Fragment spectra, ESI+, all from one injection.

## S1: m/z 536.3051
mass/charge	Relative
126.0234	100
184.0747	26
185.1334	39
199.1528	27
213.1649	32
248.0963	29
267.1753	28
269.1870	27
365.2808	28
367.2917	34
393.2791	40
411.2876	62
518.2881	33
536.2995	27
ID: Unassigned. Elutes at 5.2 min.

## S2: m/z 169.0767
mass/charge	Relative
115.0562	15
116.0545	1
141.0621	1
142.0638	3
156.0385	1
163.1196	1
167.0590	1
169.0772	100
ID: Composition C11H9N2+; not identified further. This scan alone may not settle the call. Elutes at 2.6 min.

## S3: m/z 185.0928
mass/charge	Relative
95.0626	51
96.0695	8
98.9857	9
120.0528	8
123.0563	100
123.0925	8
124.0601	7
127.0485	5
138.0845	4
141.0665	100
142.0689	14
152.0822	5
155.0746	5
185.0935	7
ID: Tentative composition C11H14NaO+. This ion alone may not settle the call. Much of the strong signal is not assigned to this ion. Elutes at 0.3 min.

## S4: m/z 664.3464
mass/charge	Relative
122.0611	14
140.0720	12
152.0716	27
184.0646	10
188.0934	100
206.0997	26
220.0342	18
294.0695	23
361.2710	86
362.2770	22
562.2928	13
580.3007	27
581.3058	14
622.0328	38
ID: Ion C31H55NO12P+, likely [M+H]+ of C31H54NO12P; structure open. Estimated probability 0.78. Elutes at 5.6 min.
Chance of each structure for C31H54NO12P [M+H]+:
0.13 CCCCCC=CCC=CCC=CCC=CCCCC(=O)OC(CO)COP(=O)(O)OCCNCC1(O)OCC(O)C(O)C1O (in silico)
0.06 CCCCCC=CCC=CCC=CCC=CCCCC(=O)OCC(O)COP(=O)(O)OCCNCC1(O)OCC(O)C(O)C1O (in silico)
0.81 none of these
Annotated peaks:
122.0611: C7H8NO+
152.0716: C8H10NO2+
361.2710: C23H37O3+
562.2928: C30H45NO7P+
580.3007: C30H47NO8P+ loss of CH8O4
581.3058: C27H50O11P+ loss of C4H5NO

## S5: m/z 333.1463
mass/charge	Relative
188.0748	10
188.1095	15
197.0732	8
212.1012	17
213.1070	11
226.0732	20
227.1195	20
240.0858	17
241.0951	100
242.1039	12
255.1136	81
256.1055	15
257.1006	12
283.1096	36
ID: Ion C17H21N2O5+, likely [M+H]+ of C17H20N2O5; structure open. Estimated probability 0.87. Elutes at 3.8 min.
Annotated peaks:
240.0858: C11H14NO5+ loss of C6H7N
241.0951: C14H13N2O2+ loss of C3H8O3
255.1136: C15H15N2O2+ loss of C2H6O3
283.1096: C16H15N2O3+ loss of CH6O2

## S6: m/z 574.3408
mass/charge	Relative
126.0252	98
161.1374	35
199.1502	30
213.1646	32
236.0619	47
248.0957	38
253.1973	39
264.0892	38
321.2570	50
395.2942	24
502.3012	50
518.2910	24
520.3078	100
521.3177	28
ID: [M+H]+ of C29H51NO8S; probably CC(CCC(O)C(C)C(=O)NCCS(=O)(=O)O)C1CCC2C3C(O)CC4CC(O)CCC4(C)C3CC(O)C12C or a near isomer. Estimated probability 0.84. Elutes at 3.9 min.
Chance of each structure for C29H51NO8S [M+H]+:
0.26 CC(CCC(O)C(C)C(=O)NCCS(=O)(=O)O)C1CCC2C3C(O)CC4CC(O)CCC4(C)C3CC(O)C12C
0.74 none of these
Annotated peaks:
199.1502: C12H23S+
213.1646: C16H21+
248.0957: C10H18NO4S+
253.1973: C16H29S+
264.0892: C10H18NO5S+
502.3012: C29H44NO4S+ loss of H8O4
520.3078: C29H46NO5S+ loss of 3 H2O

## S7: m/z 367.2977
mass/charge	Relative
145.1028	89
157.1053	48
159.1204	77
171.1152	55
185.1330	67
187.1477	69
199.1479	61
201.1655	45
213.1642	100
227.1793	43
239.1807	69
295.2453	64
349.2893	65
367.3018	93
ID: Tentative composition C26H39O+. This ion alone may not settle the call. Elutes at 5.8 min.

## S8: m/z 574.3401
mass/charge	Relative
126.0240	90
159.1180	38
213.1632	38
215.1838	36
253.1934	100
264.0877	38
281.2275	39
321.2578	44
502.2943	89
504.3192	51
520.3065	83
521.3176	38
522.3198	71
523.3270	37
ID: [M+H]+ of C29H51NO8S; probably CC(CCC(O)C(C)C(=O)NCCS(=O)(=O)O)C1CCC2C3C(O)CC4CC(O)CCC4(C)C3CC(O)C12C or a near isomer. Likely class: Steroids and steroid derivatives. Estimated probability 0.90. Elutes at 5.1 min.
Chance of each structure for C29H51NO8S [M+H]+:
0.28 CC(CCC(O)C(C)C(=O)NCCS(=O)(=O)O)C1CCC2C3C(O)CC4CC(O)CCC4(C)C3CC(O)C12C
0.72 none of these
Annotated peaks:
213.1632: C16H21+
215.1838: C13H27S+
253.1934: C19H25+
520.3065: C29H46NO5S+ loss of 3 H2O

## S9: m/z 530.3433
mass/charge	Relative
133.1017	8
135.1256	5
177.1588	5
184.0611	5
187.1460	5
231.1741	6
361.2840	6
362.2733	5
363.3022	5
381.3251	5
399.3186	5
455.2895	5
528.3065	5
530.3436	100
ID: Tentative composition C29H49NNaO6+. This scan alone may not settle the call. Elutes at 5.3 min.

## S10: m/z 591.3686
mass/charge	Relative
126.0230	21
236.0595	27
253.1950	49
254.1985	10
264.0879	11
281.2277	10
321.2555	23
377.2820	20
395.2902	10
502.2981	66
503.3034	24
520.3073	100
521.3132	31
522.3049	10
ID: Tentatively CC(CCC(O)C(C)C(=O)NCCS(=O)(=O)O)C1CCC2C3C(O)CC4CC(O)CCC4(C)C3CC(O)C12C (C29H51NO8S, [M+NH4]+). Likely class: Steroids and steroid derivatives. Estimated probability 0.58. Elutes at 4.3 min.
Chance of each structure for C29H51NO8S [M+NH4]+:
0.58 CC(CCC(O)C(C)C(=O)NCCS(=O)(=O)O)C1CCC2C3C(O)CC4CC(O)CCC4(C)C3CC(O)C12C
0.42 none of these
Annotated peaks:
126.0230: C2H8NO3S+
236.0595: C8H14NO5S+
253.1950: C19H25+
502.2981: C29H44NO4S+ loss of H11NO4
520.3073: C29H46NO5S+ loss of H9NO3
522.3049: C25H48NO8S+ loss of C4H7N

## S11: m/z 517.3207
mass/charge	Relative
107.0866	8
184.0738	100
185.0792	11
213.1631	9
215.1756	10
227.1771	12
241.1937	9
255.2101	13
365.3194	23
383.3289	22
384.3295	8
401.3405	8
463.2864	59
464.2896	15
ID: Low-mass fragments fit 107.0866 C8H11+. Elutes at 5.4 min.

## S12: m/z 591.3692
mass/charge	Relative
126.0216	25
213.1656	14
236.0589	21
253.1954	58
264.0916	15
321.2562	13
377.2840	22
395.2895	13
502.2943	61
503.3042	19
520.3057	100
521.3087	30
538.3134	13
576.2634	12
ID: Tentatively CC(CCC(O)C(C)C(=O)NCCS(=O)(=O)O)C1CCC2C3C(O)CC4CC(O)CCC4(C)C3CC(O)C12C (C29H51NO8S, [M+NH4]+). Likely class: Steroids and steroid derivatives. Estimated probability 0.58. Elutes at 4.4 min.
Chance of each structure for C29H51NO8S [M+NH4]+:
0.58 CC(CCC(O)C(C)C(=O)NCCS(=O)(=O)O)C1CCC2C3C(O)CC4CC(O)CCC4(C)C3CC(O)C12C
0.42 none of these
Annotated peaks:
126.0216: C2H8NO3S+
213.1656: C13H25S+
236.0589: C8H14NO5S+
253.1954: C19H25+
264.0916: C10H18NO5S+
395.2895: C22H39N2O4+
503.3042: C26H47O7S+ loss of C3H8N2O

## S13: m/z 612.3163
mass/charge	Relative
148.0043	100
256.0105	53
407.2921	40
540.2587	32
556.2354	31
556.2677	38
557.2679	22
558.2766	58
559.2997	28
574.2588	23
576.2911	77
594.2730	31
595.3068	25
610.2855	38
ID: Ion C29H51NNaO9S+, likely [M+Na]+ of C29H51NO9S; structure open. Likely class: Steroids and steroid derivatives. This scan alone may not settle the call. Estimated probability 0.73. Elutes at 4.0 min.
Annotated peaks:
148.0043: C2H7NNaO3S+

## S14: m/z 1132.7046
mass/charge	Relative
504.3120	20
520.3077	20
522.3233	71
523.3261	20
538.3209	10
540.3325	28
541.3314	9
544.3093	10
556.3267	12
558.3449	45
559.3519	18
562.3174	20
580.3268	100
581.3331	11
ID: Composition C58H106N3O14S2+; not identified further. This ion alone may not settle the call. Much of the strong signal is not assigned to this ion. Elutes at 4.9 min.

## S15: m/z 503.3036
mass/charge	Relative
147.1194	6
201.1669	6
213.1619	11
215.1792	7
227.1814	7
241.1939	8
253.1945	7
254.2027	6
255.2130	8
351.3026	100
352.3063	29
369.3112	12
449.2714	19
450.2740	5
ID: Ion C26H47O7S+, likely [M+H]+ of C26H46O7S; structure open. Much of the strong signal is not assigned to this ion. Elutes at 5.1 min.

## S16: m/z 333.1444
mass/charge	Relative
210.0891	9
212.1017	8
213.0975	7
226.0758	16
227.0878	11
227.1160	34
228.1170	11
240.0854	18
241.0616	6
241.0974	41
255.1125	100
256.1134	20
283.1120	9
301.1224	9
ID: Ion C17H21N2O5+, likely [M+H]+ of C17H20N2O5; structure open. Estimated probability 0.86. Elutes at 3.7 min.
Annotated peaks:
227.1160: C14H15N2O+
240.0854: C11H14NO5+ loss of C6H7N
241.0974: C14H13N2O2+ loss of C3H8O3
255.1125: C15H15N2O2+ loss of C2H6O3

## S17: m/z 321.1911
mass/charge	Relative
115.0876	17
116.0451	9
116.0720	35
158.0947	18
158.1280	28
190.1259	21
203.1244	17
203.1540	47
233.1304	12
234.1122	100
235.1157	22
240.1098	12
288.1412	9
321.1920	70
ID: Ion C16H25N4O3+, likely [M+H]+ of C16H24N4O3; structure open. Estimated probability 0.75. Elutes at 2.3 min.
Annotated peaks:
115.0876: C5H11N2O+
116.0451: C3H6N3O2+
158.1280: C7H16N3O+
203.1540: C13H19N2+
234.1122: C13H16NO3+ loss of C3H9N3
321.1920: C16H25N4O3+ precursor

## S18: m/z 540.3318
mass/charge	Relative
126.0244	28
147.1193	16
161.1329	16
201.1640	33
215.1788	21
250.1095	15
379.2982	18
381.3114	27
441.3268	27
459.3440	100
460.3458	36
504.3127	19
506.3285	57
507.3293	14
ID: Tentative composition C29H50NO6S+. Estimated probability 0.65. Elutes at 5.4 min.
Annotated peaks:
147.1193: C8H19S+
161.1329: C12H17+
201.1640: C15H21+
215.1788: C16H23+
250.1095: C10H20NO4S+
379.2982: C27H39O+
459.3440: C29H47O4+ loss of H3NO2S
504.3127: C29H46NO4S+ loss of 2 H2O

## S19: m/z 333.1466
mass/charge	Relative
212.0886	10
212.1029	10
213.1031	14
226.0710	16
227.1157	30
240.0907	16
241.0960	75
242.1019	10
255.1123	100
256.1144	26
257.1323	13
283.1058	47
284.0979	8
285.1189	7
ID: Tentative composition C17H21N2O5+. This ion alone may not settle the call. Estimated probability 0.65. Elutes at 3.8 min.
Annotated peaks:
213.1031: C13H13N2O+
226.0710: C10H12NO5+
241.0960: C14H13N2O2+ loss of C3H8O3
255.1123: C15H15N2O2+ loss of C2H6O3
283.1058: C16H15N2O3+ loss of CH6O2

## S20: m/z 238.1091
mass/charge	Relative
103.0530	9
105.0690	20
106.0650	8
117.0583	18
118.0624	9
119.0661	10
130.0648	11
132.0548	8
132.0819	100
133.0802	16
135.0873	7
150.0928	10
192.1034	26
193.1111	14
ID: Losses from the precursor: CH2O2 to 192.1034. Low-mass fragments fit 132.0819 C9H10N+, 130.0648 C9H8N+, 106.0650 C7H8N+. Tentative formulas, best first: C12H17ClN3+, score 0.27. Elutes at 0.8 min.

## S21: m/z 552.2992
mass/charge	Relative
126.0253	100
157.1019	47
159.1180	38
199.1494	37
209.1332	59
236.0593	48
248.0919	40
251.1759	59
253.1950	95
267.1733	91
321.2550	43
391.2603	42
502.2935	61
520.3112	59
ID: Tentative composition C29H46NO7S+. Likely class: Steroids and steroid derivatives. Estimated probability 0.86. Elutes at 4.2 min.
Annotated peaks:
157.1019: C12H13+
199.1494: C15H19+
209.1332: C16H17+
236.0593: C8H14NO5S+
248.0919: C13H14NO4+
253.1950: C19H25+
267.1733: C19H23O+
321.2550: C24H33+
391.2603: C27H35O2+

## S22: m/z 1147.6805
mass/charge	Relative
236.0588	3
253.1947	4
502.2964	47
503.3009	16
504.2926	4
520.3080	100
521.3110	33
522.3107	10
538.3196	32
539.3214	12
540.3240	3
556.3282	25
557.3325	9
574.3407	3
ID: Tentative composition C58H103N2O16S2+. This scan alone may not settle the call. Much of the strong signal is not assigned to this ion. Elutes at 4.1 min.

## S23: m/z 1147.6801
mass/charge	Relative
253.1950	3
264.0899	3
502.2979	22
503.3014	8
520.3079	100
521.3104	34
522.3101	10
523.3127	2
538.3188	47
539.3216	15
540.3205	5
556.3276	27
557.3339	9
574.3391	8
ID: Tentative composition C58H103N2O16S2+. This scan alone may not settle the call. Much of the strong signal is not assigned to this ion. Elutes at 4.1 min.

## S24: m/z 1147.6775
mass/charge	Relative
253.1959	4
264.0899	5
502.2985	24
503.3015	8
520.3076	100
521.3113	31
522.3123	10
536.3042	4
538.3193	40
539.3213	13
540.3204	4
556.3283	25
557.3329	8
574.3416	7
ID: Tentative composition C58H103N2O16S2+. This scan alone may not settle the call. Much of the strong signal is not assigned to this ion. Elutes at 4.2 min.

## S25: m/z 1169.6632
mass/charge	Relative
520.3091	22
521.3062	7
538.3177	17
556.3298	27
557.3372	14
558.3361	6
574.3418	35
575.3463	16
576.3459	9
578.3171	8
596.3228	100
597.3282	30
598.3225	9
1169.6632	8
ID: Composition C58H102N2NaO16S2+; not identified further. This ion alone may not settle the call. Much of the strong signal is not assigned to this ion. Elutes at 4.4 min.

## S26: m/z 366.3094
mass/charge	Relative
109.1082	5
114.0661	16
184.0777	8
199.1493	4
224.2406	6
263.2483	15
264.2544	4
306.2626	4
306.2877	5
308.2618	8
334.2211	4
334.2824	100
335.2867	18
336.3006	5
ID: Tentative composition C21H40N3O2+. Estimated probability 0.77. Elutes at 5.9 min.
Annotated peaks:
114.0661: C4H8N3O+
263.2483: C17H31N2+
306.2877: C19H36N3+ loss of C2H4O2
334.2824: C20H36N3O+ loss of CH4O
336.3006: C20H38N3O+ loss of CH2O

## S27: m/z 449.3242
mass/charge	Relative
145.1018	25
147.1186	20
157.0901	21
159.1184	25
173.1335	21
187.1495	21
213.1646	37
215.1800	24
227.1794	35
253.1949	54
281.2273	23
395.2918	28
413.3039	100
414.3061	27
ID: [M+H-H2O]+ of C27H46O6; probably CC(CCCC(CO)C(=O)O)C1CCC2C3C(O)CC4CC(O)CCC4(C)C3CC(O)C12C or a near isomer. Likely class: Steroids and steroid derivatives. Estimated probability 0.72. Elutes at 5.0 min.
Annotated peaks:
145.1018: C11H13+
173.1335: C13H17+
213.1646: C16H21+
215.1800: C16H23+
227.1794: C17H23+
395.2918: C27H39O2+ loss of 3 H2O
413.3039: C27H41O3+ loss of 2 H2O

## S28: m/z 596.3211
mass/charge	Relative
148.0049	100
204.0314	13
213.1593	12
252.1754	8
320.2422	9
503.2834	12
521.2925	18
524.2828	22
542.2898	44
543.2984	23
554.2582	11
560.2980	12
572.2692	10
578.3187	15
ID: [M+Na]+ of C29H51NO8S; probably CC(CCC(O)C(C)C(=O)NCCS(=O)(=O)O)C1CCC2C3C(O)CC4CC(O)CCC4(C)C3CC(O)C12C or a near isomer. Likely class: Steroids and steroid derivatives. Estimated probability 0.78. Elutes at 4.0 min.
Chance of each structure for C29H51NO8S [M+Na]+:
0.26 CC(CCC(O)C(C)C(=O)NCCS(=O)(=O)O)C1CCC2C3C(O)CC4CC(O)CCC4(C)C3CC(O)C12C
0.74 none of these

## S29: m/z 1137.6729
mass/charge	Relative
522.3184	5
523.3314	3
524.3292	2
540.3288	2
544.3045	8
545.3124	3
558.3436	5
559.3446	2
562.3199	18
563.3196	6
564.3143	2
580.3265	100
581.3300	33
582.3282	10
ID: Tentative composition C58H102N2NaO14S2+. Much of the strong signal is not assigned to this ion. Elutes at 4.8 min.

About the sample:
Source given for the study: animalia
MS platform: maXis
Preparation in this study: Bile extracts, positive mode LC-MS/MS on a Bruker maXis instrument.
Method: positive mode LC-MS/MS, maXis
Material: bile
Project: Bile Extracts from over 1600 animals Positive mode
Tags: Bile Acids, Animals, Bile Salts
